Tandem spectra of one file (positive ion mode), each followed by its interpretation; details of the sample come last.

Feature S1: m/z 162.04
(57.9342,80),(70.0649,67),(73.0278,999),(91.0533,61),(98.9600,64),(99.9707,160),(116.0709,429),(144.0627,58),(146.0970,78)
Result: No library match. Formula: undetermined. tR 6.1 min.

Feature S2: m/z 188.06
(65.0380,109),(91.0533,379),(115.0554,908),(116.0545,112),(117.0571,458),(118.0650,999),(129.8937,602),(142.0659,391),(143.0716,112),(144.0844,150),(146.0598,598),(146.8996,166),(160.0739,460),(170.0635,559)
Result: Likely inorganic or metal-containing ion. A better scan would help confirm this. (p = 0.78). tR 6.1 min.

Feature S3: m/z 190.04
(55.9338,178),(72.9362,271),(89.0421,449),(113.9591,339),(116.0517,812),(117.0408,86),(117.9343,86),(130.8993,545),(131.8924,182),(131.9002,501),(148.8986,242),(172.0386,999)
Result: Likely inorganic or metal-containing ion. A better scan would help confirm this. (p = 0.78). tR 6.1 min.

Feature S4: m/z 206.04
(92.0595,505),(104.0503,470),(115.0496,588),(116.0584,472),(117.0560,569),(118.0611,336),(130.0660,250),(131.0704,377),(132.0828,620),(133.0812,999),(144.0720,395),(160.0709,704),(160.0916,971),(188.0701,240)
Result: Likely siloxane background ion. A better scan would help confirm this. (p = 0.93). tR 6.1 min.

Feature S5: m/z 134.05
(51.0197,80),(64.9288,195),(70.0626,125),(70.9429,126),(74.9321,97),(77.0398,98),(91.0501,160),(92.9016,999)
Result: Likely inorganic or metal-containing ion. (p = 0.80) The spectrum may be mixed. tR 6.1 min.

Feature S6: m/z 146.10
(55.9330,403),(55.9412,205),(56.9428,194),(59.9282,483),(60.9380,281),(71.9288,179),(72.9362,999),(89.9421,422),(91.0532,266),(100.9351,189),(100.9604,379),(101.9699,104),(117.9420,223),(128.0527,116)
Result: Likely inorganic or metal-containing ion. (p = 0.80). tR 6.1 min.

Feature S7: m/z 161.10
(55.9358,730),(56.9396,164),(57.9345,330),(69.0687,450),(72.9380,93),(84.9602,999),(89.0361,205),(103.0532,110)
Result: Likely inorganic or metal-containing ion. A better scan would help confirm this. (p = 0.78). tR 6.2 min.

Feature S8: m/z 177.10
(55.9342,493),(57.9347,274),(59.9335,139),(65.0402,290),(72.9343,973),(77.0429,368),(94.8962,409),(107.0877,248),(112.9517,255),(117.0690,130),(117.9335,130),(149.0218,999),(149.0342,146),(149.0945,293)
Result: Likely inorganic or metal-containing ion. A better scan would help confirm this. (p = 0.78). tR 6.2 min.

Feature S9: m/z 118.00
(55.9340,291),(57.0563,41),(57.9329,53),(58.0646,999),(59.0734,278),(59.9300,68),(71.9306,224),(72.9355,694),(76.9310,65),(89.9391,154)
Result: Likely inorganic or metal-containing ion. (p = 0.80). tR 6.2 min.

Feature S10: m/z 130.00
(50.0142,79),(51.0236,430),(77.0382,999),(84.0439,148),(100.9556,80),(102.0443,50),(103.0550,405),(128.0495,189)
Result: Likely inorganic or metal-containing ion. A better scan would help confirm this. (p = 0.78). tR 6.2 min.

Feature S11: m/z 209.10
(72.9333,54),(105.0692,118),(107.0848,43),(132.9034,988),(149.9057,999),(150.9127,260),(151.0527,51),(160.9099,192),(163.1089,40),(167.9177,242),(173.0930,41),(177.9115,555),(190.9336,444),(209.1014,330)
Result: Likely inorganic or metal-containing ion. (p = 0.80) The spectrum may be mixed. tR 6.2 min.

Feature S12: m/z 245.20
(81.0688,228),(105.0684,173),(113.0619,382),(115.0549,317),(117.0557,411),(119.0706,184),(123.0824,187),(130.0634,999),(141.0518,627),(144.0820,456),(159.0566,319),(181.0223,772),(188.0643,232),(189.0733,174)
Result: Likely inorganic or metal-containing ion. A better scan would help confirm this. (p = 0.78). tR 6.2 min.

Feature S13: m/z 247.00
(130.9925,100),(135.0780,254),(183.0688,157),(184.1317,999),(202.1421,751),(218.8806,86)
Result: Likely inorganic or metal-containing ion. A better scan would help confirm this. (p = 0.78). tR 6.2 min.

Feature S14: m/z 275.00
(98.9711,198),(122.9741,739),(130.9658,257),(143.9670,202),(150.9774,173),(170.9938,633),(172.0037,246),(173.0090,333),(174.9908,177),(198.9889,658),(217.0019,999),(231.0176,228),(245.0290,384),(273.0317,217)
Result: Likely inorganic or metal-containing ion. A better scan would help confirm this. (p = 0.78). tR 6.2 min.

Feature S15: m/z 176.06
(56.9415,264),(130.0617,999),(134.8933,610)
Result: Likely inorganic or metal-containing ion. A better scan would help confirm this. (p = 0.78). tR 6.2 min.

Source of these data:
Organism: Mus musculus
Instrument: ABI Sciex 5600 TripleTOF
Study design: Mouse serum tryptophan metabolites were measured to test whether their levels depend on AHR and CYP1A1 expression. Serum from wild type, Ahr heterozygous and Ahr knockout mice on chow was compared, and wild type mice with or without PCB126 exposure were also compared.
Treatment: none (chow diet)
Genotype: wild type
Material: serum
Run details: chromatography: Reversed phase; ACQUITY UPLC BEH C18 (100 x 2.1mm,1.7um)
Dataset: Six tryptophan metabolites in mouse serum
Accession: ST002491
